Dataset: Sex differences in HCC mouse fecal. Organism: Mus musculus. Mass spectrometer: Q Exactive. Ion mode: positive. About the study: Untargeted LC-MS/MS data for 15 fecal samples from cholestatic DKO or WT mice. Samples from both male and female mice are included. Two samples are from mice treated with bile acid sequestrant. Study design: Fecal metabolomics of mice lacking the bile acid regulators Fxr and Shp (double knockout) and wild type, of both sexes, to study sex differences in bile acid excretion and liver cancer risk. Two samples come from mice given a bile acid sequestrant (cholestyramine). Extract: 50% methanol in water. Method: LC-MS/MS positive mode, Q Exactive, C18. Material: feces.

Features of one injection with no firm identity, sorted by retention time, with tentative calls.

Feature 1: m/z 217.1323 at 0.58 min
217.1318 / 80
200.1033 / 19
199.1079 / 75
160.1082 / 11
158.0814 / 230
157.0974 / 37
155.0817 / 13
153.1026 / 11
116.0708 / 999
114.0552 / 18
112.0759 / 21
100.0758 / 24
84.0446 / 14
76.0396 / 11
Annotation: Fragments with one fitting formula: 158.0814 C7H12NO3+.

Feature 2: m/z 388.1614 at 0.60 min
388.1624 / 283 = C17H26NO9+ precursor
370.1508 / 136 = C17H24NO8+ (H2O lost)
208.0973 / 278 = C11H14NO3+
180.1024 / 263 = C10H14NO2+
175.1199 / 175
166.0865 / 999 = C9H12NO2+
147.1134 / 164
136.0227 / 304
130.0869 / 140 = C6H12NO2+
129.1026 / 556
127.0397 / 153 = C6H7O3+
109.0294 / 137 = C6H5O2+
86.0966 / 462 = C5H12N+
84.0810 / 472 = C5H10N+
Annotation: Ion C17H26NO9+, likely [M+H]+ of C17H25NO9; structure open. Confidence 0.80.

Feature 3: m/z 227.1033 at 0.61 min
227.1029 / 686 = C10H15N2O4+ precursor
210.1318 / 64
209.0923 / 79 = C10H13N2O3+ (H2O lost)
181.1179 / 57
181.0968 / 77 = C9H13N2O2+ (CH2O2 lost)
157.0809 / 165
156.0771 / 107
124.0761 / 46 = C7H10NO+
116.0708 / 448 = C5H10NO2+
111.0747 / 130
110.0714 / 179
86.0603 / 106 = C4H8NO+
84.0810 / 999 = C5H10N+
84.0447 / 255 = C4H6NO+
Annotation: Ion C10H15N2O4+, likely [M+H]+ of C10H14N2O4; structure open. Class: Carboxylic acids and derivatives. Confidence 0.71.

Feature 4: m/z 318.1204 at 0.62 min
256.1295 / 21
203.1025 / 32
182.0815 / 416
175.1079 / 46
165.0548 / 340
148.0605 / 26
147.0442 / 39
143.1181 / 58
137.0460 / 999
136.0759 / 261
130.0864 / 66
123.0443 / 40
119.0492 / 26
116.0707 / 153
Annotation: Ranked ion formulas (unconfirmed): C14H16N5O4+ (94% of fragment height). Fragments with one fitting formula: 143.1181 C7H15N2O+, 137.0460 C5H5N4O+, 136.0759 C8H10NO+, 130.0864 C6H12NO2+, 116.0707 C5H10NO2+.

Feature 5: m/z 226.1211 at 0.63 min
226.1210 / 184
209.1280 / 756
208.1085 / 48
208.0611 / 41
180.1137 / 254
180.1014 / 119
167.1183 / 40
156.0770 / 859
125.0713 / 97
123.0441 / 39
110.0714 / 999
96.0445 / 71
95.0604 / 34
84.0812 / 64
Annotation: Fragments with one fitting formula: 96.0445 C5H6NO+, 84.0812 C5H10N+.

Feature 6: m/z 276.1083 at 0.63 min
276.1087 / 50 = C11H18NO7+ precursor
186.0764 / 135 = C8H12NO4+ (C3H6O3 lost)
168.0658 / 157 = C8H10NO3+
159.1131 / 36
144.0658 / 205 = C6H10NO3+
138.0551 / 999 = C7H8NO2+
129.1022 / 21
126.0551 / 237 = C6H8NO2+
109.0284 / 26
98.0601 / 57 = C5H8NO+
97.0287 / 25
96.0444 / 54 = C5H6NO+
86.0967 / 38
84.0446 / 80 = C4H6NO+
Annotation: Likely N-Acetylmuramic Acid, CC(=O)NC1C(O)OC(CO)C(O)C1OC(C)C(=O)O (C11H19NO8, [M+H-H2O]+). Class: Organooxygen compounds. Confidence 0.77.
Chance of each structure: N-Acetylmuramic Acid, CC(=O)NC1C(O)OC(CO)C(O)C1OC(C)C(=O)O as [M+H-H2O]+: 0.77; CC(O)=NC1C2OCC(O2)C(O)C1OC(C)C(=O)O as [M+H]+: 0.13; none of these: 0.10

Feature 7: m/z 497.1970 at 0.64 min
316.1029 / 384 = C13H18NO8+
276.1078 / 129 = C11H18NO7+
204.0871 / 475 = C8H14NO5+
196.0607 / 53 = C9H10NO4+
186.0762 / 273 = C8H12NO4+
179.0342 / 184 = C9H7O4+
168.0656 / 280 = C8H10NO3+
167.0344 / 98 = C8H7O4+
151.0392 / 71 = C8H7O3+
144.0657 / 147 = C6H10NO3+
138.0551 / 999 = C7H8NO2+
126.0552 / 445 = C6H8NO2+
121.0288 / 86 = C7H5O2+
84.0446 / 109 = C4H6NO+
Annotation: [M+H]+ of C19H32N2O13; probably (NAG)(NAM)-None, CC(=O)NC1C(OC2C(CO)OC(O)C(NC(C)=O)C2OC(C)C(=O)O)OC(CO)C(O)C1O or a near isomer. Class: Organooxygen compounds. Confidence 0.75.
Chance of each structure for C19H32N2O13 [M+H]+: (NAG)(NAM)-None, CC(=O)NC1C(OC2C(CO)OC(O)C(NC(C)=O)C2OC(C)C(=O)O)OC(CO)C(O)C1O: 0.23; beta-MurNAc-(1->4)-GlcpNAc, CC(=O)NC1C(O)OC(CO)C(OC2OC(CO)C(O)C(OC(C)C(=O)O)C2NC(C)=O)C1O: 0.15; none of these: 0.62

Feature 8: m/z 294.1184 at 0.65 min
276.1442 / 215
276.1078 / 119 = C11H18NO7+ (H2O lost)
258.1341 / 111
230.1389 / 135
206.1179 / 89
186.0763 / 223 = C8H12NO4+
168.0658 / 219 = C8H10NO3+
144.1021 / 955 = C7H14NO2+
144.0658 / 213 = C6H10NO3+
138.0551 / 953 = C7H8NO2+
136.0620 / 100
126.0551 / 245 = C6H8NO2+
116.1070 / 90 = C6H14NO+
88.0395 / 999 = C3H6NO2+
Annotation: [M+H]+ of C11H19NO8; best candidate, uncertain: N-Acetylmuramic Acid, CC(=O)NC1C(O)OC(CO)C(O)C1OC(C)C(=O)O. Class: Organooxygen compounds. Confidence 0.59.
Chance of each structure for C11H19NO8 [M+H]+: N-Acetylmuramic Acid, CC(=O)NC1C(O)OC(CO)C(O)C1OC(C)C(=O)O: 0.66; none of these: 0.34

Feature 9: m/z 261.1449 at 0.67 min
261.1449 / 137 = C11H21N2O5+ precursor
148.0606 / 215 = C5H10NO4+
130.0500 / 39
102.0551 / 17
86.0966 / 999 = C5H12N+
84.0810 / 14
84.0446 / 19
Annotation: [M+H]+ of C11H20N2O5; probably Leu-Glu, CC(C)CC(N)C(=O)NC(CCC(=O)O)C(=O)O or a near isomer. Class: Carboxylic acids and derivatives. Confidence 0.88.
Chance of each structure for C11H20N2O5 [M+H]+: Leu-Glu, CC(C)CC(N)C(=O)NC(CCC(=O)O)C(=O)O: 0.88; none of these: 0.12

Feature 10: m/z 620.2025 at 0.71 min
265.0921 / 625 = C10H17O8+
247.0818 / 329 = C10H15O7+
229.0714 / 147 = C10H13O6+
207.0499 / 124 = C7H11O7+
189.0396 / 732 = C7H9O6+
187.0603 / 143 = C8H11O5+
171.0290 / 759 = C7H7O5+
169.0497 / 122 = C8H9O4+
145.0497 / 192 = C6H9O4+
143.0336 / 131 = C6H7O4+
133.0497 / 622 = C5H9O4+
115.0392 / 508 = C5H7O3+
97.0286 / 999 = C5H5O2+
85.0286 / 160 = C4H5O2+
Annotation: Ion C22H38NO19+, likely [M+NH4]+ of C22H34O19; structure open. Class: Organooxygen compounds. Confidence 0.85.
Chance of each structure for C22H34O19 [M+NH4]+: Ribocitrin, O=C(O)CCC(CC(=O)O)(OC1OC(CO)C(OC2OC(CO)C(O)C2OC2OC(CO)C(O)C2O)C1O)C(=O)O: 0.43; O=C(O)CCC(CC(=O)O)(OC1OC(CO)C(OC2OC(CO)C(O)C2O)C1OC1OC(CO)C(O)C1O)C(=O)O: 0.11; none of these: 0.46

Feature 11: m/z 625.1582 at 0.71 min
625.1592 / 999 = C22H34NaO19+ precursor
607.9420 / 45
437.1263 / 169 = C15H26NaO13+
419.1169 / 906 = C15H24NaO12+
356.0232 / 44
336.3429 / 49
305.0835 / 68 = C10H18NaO9+
287.0741 / 600 = C10H16NaO8+
276.0667 / 49
264.9682 / 41 = C3H5O14+
261.3150 / 38
155.0318 / 97 = C5H8NaO4+
Annotation: Ion C22H34NaO19+, likely [M+Na]+ of C22H34O19; structure open. Class: Organooxygen compounds. Confidence 0.81.
Chance of each structure for C22H34O19 [M+Na]+: Ribocitrin, O=C(O)CCC(CC(=O)O)(OC1OC(CO)C(OC2OC(CO)C(O)C2OC2OC(CO)C(O)C2O)C1O)C(=O)O: 0.46; O=C(O)CCC(CC(=O)O)(OC1OC(CO)C(OC2OC(CO)C(O)C2O)C1OC1OC(CO)C(O)C1O)C(=O)O: 0.18; none of these: 0.36

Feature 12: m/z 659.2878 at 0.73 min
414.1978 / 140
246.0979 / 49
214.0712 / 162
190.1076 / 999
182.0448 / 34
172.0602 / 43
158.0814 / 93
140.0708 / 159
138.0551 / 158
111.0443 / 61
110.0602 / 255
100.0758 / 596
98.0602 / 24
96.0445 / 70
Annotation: Ranked ion formulas (unconfirmed): C26H47N2O17+ (100% of fragment height). Fragments with one fitting formula: 158.0814 C7H12NO3+, 140.0708 C7H10NO2+, 138.0551 C7H8NO2+, 111.0443 C6H7O2+, 110.0602 C6H8NO+, 100.0758 C5H10NO+, 96.0445 C5H6NO+.

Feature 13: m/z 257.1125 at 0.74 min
257.1138 / 999 = C11H17N2O5+ precursor
240.0869 / 358 = C11H14NO5+ (NH3 lost)
197.0932 / 28 = C9H13N2O3+ (C2H4O2 lost)
166.0738 / 195 = C8H10N2O2+•
154.0864 / 30 = C8H12NO2+
151.0508 / 28 = C7H7N2O2+
149.0235 / 51 = C8H5O3+
138.0553 / 64 = C7H8NO2+
125.0711 / 612 = C6H9N2O+
122.0842 / 47
108.0446 / 193 = C6H6NO+
86.0968 / 42 = C5H12N+
84.0810 / 56 = C5H10N+
82.0653 / 52 = C5H8N+
Annotation: [M+H]+ of C11H16N2O5; best candidate, uncertain: 1-(beta-Ribofuranosyl)-1,4-dihydronicotinamide, NC(=O)C1=CN(C2OC(CO)C(O)C2O)C=CC1. Confidence 0.54.
Chance of each structure for C11H16N2O5 [M+H]+: 1-(beta-Ribofuranosyl)-1,4-dihydronicotinamide, NC(=O)C1=CN(C2OC(CO)C(O)C2O)C=CC1: 0.54; NC(=O)C1=CN(C2(O)COC(CO)C2O)C=CC1: 0.03; none of these: 0.43

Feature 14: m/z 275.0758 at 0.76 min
275.0753 / 48 = C10H12N4NaO4+ precursor
257.1012 / 40
257.0636 / 14
197.0926 / 45
195.0657 / 35
175.1079 / 19
159.0280 / 999 = C5H4N4NaO+
151.0392 / 37
139.0392 / 135 = C7H7O3+
130.0866 / 15
127.0389 / 16
112.0759 / 186 = C6H10NO+
88.1123 / 38
84.0810 / 19
Annotation: [M+Na]+ of C10H12N4O4; best candidate, uncertain: Deoxyinosine, O=c1[nH]cnc2c1ncn2C1CC(O)C(CO)O1. Confidence 0.56.
Chance of each structure for C10H12N4O4 [M+Na]+: Deoxyinosine, O=c1[nH]cnc2c1ncn2C1CC(O)C(CO)O1: 0.56; none of these: 0.44

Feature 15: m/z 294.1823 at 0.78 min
294.1818 / 265 = C15H24N3O3+ precursor
277.1552 / 120 = C15H21N2O3+ (NH3 lost)
276.1708 / 21
260.1291 / 13
206.1183 / 16
147.1130 / 104 = C6H15N2O2+
147.0767 / 20
130.0864 / 42 = C6H12NO2+
130.0503 / 22
129.1024 / 294 = C6H13N2O+
120.0809 / 59 = C8H10N+
101.1076 / 47 = C5H13N2+
88.1123 / 41 = C5H14N+
84.0810 / 999 = C5H10N+
Annotation: [M+H]+ of C15H23N3O3; a weak lead is Lysylphenylalanine, NCCCCC(N)C(=O)NC(Cc1ccccc1)C(=O)O or something close to it. Class: Carboxylic acids and derivatives. Confidence 0.59.
Chance of each structure for C15H23N3O3 [M+H]+: Lysylphenylalanine, NCCCCC(N)C(=O)NC(Cc1ccccc1)C(=O)O: 0.59; phenylalanyllysine, NCCCCC(NC(=O)C(N)Cc1ccccc1)C(=O)O: 0.06; none of these: 0.35

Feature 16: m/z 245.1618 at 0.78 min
245.1615 / 999 = C10H21N4O3+ precursor
228.1352 / 179 = C10H18N3O3+ (NH3 lost)
228.0876 / 57
227.1026 / 69
210.0759 / 87
186.1128 / 202 = C9H16NO3+ (CH5N3 lost)
185.1292 / 73 = C9H17N2O2+ (CH4N2O lost)
182.0813 / 367
175.1194 / 176 = C6H15N4O2+ (C4H6O lost)
158.0927 / 205 = C6H12N3O2+ (C4H9NO lost)
116.0707 / 189 = C5H10NO2+
115.0867 / 102 = C5H11N2O+
112.0870 / 48 = C5H10N3+
100.0759 / 46 = C5H10NO+
Annotation: Ion C10H21N4O3+, likely [M+H]+ of C10H20N4O3; structure open. Class: Carboxylic acids and derivatives. Confidence 0.87.
Chance of each structure for C10H20N4O3 [M+H]+: C4:0 N-Acyl Arginine, CCCC(=O)NC(CCCNC(=N)N)C(=O)O (in silico): 0.11; none of these: 0.89

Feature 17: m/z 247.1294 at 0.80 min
247.1299 / 349 = C10H19N2O5+ precursor
230.1028 / 276 = C10H16NO5+ (NH3 lost)
229.1194 / 28
184.0971 / 422 = C9H14NO3+ (CH5NO2 lost)
156.1023 / 97 = C8H14NO2+ (C2H5NO3 lost)
148.0608 / 61 = C5H10NO4+ (C5H9NO lost)
144.1388 / 21
144.1025 / 23
130.0504 / 193 = C5H8NO3+
118.0863 / 999 = C5H12NO2+
114.0915 / 41 = C6H12NO+
102.0550 / 21
98.9843 / 29
84.0446 / 417 = C4H6NO+
Annotation: Likely gamma-glutamylvaline, CC(C)C(NC(=O)CCC(N)C(=O)O)C(=O)O (C10H18N2O5, [M+H]+). Class: Carboxylic acids and derivatives. Confidence 0.72.
Chance of each structure for C10H18N2O5 [M+H]+: gamma-glutamylvaline, CC(C)C(NC(=O)CCC(N)C(=O)O)C(=O)O: 0.72; 2-amino-5-[[(1S)-1-carboxybutyl]amino]-5-oxopentanoic acid, CCCC(NC(=O)CCC(N)C(=O)O)C(=O)O: 0.08; none of these: 0.20

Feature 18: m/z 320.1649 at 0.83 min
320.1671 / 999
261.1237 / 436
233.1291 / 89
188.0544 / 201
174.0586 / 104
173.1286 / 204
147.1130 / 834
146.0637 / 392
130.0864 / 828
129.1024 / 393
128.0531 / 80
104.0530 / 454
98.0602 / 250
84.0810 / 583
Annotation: Ranked ion formulas (unconfirmed): C13H26N3O4S+ (83% of fragment height). The first would be C13H25N3O4S as [M+H]+. Assuming C13H26N3O4S+: peaks explained: 233.1291 C13H17N2O2+, 174.0586 C7H12NO2S+, 173.1286 C8H17N2O2+, 147.1130 C6H15N2O2+, 146.0637 C6H12NOS+, 130.0864 C6H12NO2+, 129.1024 C6H13N2O+, 128.0531 C6H10NS+, 104.0530 C4H10NS+, 98.0602 C5H8NO+, 84.0810 C5H10N+.

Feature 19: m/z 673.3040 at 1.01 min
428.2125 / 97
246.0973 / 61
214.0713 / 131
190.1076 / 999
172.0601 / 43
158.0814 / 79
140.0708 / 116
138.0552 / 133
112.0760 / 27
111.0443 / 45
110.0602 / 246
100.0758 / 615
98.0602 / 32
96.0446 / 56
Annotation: Ranked ion formulas (unconfirmed): C27H49N2O17+ (100% of fragment height). Fragments with one fitting formula: 158.0814 C7H12NO3+, 140.0708 C7H10NO2+, 138.0552 C7H8NO2+, 110.0602 C6H8NO+, 100.0758 C5H10NO+, 96.0446 C5H6NO+.

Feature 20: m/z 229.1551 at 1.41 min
229.1548 / 160 = C11H21N2O3+ precursor
211.1555 / 55
193.1451 / 25
116.0707 / 999 = C5H10NO2+
86.0966 / 599 = C5H12N+
Annotation: [M+H]+ of C11H20N2O3; a weak lead is H-Ile-Pro-OH, CCC(C)C(N)C(=O)N1CCCC1C(=O)O or something close to it. Class: Carboxylic acids and derivatives. Confidence 0.56.
Chance of each structure for C11H20N2O3 [M+H]+: H-Ile-Pro-OH, CCC(C)C(N)C(=O)N1CCCC1C(=O)O: 0.35; Leucylproline, CC(C)CC(N)C(=O)N1CCCC1C(=O)O: 0.14; none of these: 0.51

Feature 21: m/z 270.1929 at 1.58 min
270.1928 / 999 = C12H24N5O2+ precursor
253.1663 / 135 = C12H21N4O2+ (NH3 lost)
228.1708 / 14
225.1713 / 12
211.1444 / 761 = C11H19N2O2+ (CH5N3 lost)
210.1605 / 37 = C11H20N3O+ (CH4N2O lost)
183.1494 / 211 = C10H19N2O+ (C2H5N3O lost)
182.1650 / 22
166.1230 / 10
141.1022 / 11
138.1280 / 10
115.0868 / 8
98.0600 / 45 = C5H8NO+
86.0968 / 12
Annotation: [M+H]+ of C12H23N5O2; a weak lead is cyclo(L-Leu-Arg), CC(C)CC1NC(=O)C(CCCNC(=N)N)NC1=O or something close to it. Class: Carboxylic acids and derivatives. Confidence 0.51.
Chance of each structure for C12H23N5O2 [M+H]+: cyclo(L-Leu-Arg), CC(C)CC1NC(=O)C(CCCNC(=N)N)NC1=O: 0.36; CCC(C)C1NC(=O)C(CCCNC(=N)N)NC1=O (in silico): 0.08; none of these: 0.56

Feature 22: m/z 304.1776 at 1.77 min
304.1773 / 999 = C15H22N5O2+ precursor
287.1509 / 138 = C15H19N4O2+ (NH3 lost)
245.1289 / 862 = C14H17N2O2+ (CH5N3 lost)
244.1449 / 54 = C14H18N3O+ (CH4N2O lost)
217.1340 / 222 = C13H17N2O+ (C2H5N3O lost)
216.1501 / 21
200.1075 / 30
175.0874 / 18
173.0930 / 16
172.1123 / 17
145.0973 / 21
120.0810 / 31
98.0602 / 64 = C5H8NO+
86.0966 / 15
Annotation: [M+H]+ of C15H21N5O2; probably N=C(N)NCCCC1NC(=O)C(Cc2ccccc2)NC1=O or a near isomer. Class: Carboxylic acids and derivatives. Confidence 0.75.
Chance of each structure for C15H21N5O2 [M+H]+: N=C(N)NCCCC1NC(=O)C(Cc2ccccc2)NC1=O: 0.75; none of these: 0.25

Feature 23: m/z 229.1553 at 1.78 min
229.1552 / 148 = C11H21N2O3+ precursor
116.0708 / 999 = C5H10NO2+
86.0966 / 496 = C5H12N+
Annotation: Ion C11H21N2O3+, likely [M+H]+ of C11H20N2O3; structure open. Class: Carboxylic acids and derivatives. Confidence 0.99.
Chance of each structure for C11H20N2O3 [M+H]+: H-Ile-Pro-OH, CCC(C)C(N)C(=O)N1CCCC1C(=O)O: 0.29; Leucylproline, CC(C)CC(N)C(=O)N1CCCC1C(=O)O: 0.17; none of these: 0.54

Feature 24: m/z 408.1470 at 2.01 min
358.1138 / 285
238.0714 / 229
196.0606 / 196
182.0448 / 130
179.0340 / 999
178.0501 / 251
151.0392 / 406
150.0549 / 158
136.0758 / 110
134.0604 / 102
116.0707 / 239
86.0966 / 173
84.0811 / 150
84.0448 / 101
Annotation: Ranked ion formulas (unconfirmed): C14H27NNaO11+ (87% of fragment height). Fragments with one fitting formula: 136.0758 C8H10NO+, 116.0707 C5H10NO2+, 86.0966 C5H12N+, 84.0811 C5H10N+, 84.0448 C4H6NO+.

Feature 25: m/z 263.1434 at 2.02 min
263.1428 / 101 = C11H23N2O3S+ precursor
246.0964 / 89
246.0760 / 56
217.1367 / 22
204.0850 / 40
204.0658 / 29
188.0708 / 76
169.1337 / 43 = C9H17N2O+ (C2H6O2S lost)
156.0808 / 20
150.0586 / 246 = C5H12NO2S+
146.0603 / 39
133.0318 / 53 = C5H9O2S+
104.0530 / 41 = C4H10NS+
86.0966 / 999 = C5H12N+
Annotation: [M+H]+ of C11H22N2O3S; probably Leu-met, CSCCC(NC(=O)C(N)CC(C)C)C(=O)O or a near isomer. Class: Carboxylic acids and derivatives. Confidence 0.72.
Chance of each structure for C11H22N2O3S [M+H]+: Leu-met, CSCCC(NC(=O)C(N)CC(C)C)C(=O)O: 0.38; H-Ile-Met-OH, CCC(C)C(N)C(=O)NC(CCSC)C(=O)O: 0.06; none of these: 0.56

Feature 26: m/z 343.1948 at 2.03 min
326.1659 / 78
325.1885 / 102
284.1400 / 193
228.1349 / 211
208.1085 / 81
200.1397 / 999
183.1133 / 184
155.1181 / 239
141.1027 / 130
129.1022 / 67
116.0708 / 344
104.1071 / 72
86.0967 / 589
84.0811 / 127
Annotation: Fragments with one fitting formula: 155.1181 C8H15N2O+, 141.1027 C7H13N2O+, 129.1022 C6H13N2O+, 116.0708 C5H10NO2+, 104.1071 C5H14NO+, 86.0967 C5H12N+, 84.0811 C5H10N+.

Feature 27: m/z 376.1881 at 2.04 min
376.1891 / 249 = C19H26N3O5+ precursor
279.1345 / 222 = C14H19N2O4+ (C5H7NO lost)
261.1238 / 448 = C14H17N2O3+
233.1289 / 559 = C13H17N2O2+
213.1238 / 999 = C10H17N2O3+
136.0759 / 620 = C8H10NO+
134.0816 / 26
126.0554 / 52 = C6H8NO2+
120.0811 / 23
116.0707 / 298 = C5H10NO2+
104.0530 / 23
98.0601 / 62 = C5H8NO+
86.0967 / 125 = C5H12N+
84.0811 / 39
Annotation: [M+H]+ of C19H25N3O5; a weak lead is Tyr-Pro-Pro, NC(Cc1ccc(O)cc1)C(=O)N1CCCC1C(=O)N1CCCC1C(=O)O or something close to it. Class: Polypeptides. Confidence 0.62.
Chance of each structure for C19H25N3O5 [M+H]+: Tyr-Pro-Pro, NC(Cc1ccc(O)cc1)C(=O)N1CCCC1C(=O)N1CCCC1C(=O)O: 0.62; none of these: 0.38

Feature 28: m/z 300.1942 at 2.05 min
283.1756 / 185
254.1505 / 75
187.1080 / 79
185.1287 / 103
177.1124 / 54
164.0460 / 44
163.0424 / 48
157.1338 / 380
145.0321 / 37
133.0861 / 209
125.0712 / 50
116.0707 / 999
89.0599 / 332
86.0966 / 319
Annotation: Fragments with one fitting formula: 116.0707 C5H10NO2+, 89.0599 C4H9O2+, 86.0966 C5H12N+.

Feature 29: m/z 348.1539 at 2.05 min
348.1536 / 999 = C15H23N3NaO5+ precursor
251.1005 / 616 = C10H16N2NaO4+ (C5H7NO lost)
215.1389 / 51 = C10H19N2O3+
199.1439 / 77 = C10H19N2O2+
187.1443 / 220 = C9H19N2O2+
171.1492 / 205 = C9H19N2O+
154.0478 / 119 = C5H9NNaO3+
150.0585 / 44
136.0621 / 131
134.0812 / 82 = C5H12NO3+
120.0809 / 34 = C8H10N+
116.0706 / 43 = C5H10NO2+
86.0967 / 122 = C5H12N+
84.0809 / 33 = C5H10N+
Annotation: Ion C15H23N3NaO5+, likely [M+Na]+ of C15H23N3O5; structure open. A better scan would help confirm this. Confidence 0.88.
Chance of each structure for C15H23N3O5 [M+Na]+: O=C(O)C1CCCN1C(=O)C1CCCN1C(=O)C1CC(O)CN1: 0.16; CC(=O)NC(C)C(=O)N1CCCC1C(=O)N1CCCC1C(=O)O (in silico): 0.07; none of these: 0.77
